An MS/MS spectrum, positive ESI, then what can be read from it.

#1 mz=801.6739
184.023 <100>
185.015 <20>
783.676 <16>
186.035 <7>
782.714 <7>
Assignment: Best ion formula, uncertain: C46H92N2O6P+. What was isolated is the M+2 isotope of that ion. Retention time: 22.9 min.

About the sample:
Acquired on: LTQ Velos ETD
Run type: pooled QC
Method: LC-MS/MS lipidomics positive mode
Title: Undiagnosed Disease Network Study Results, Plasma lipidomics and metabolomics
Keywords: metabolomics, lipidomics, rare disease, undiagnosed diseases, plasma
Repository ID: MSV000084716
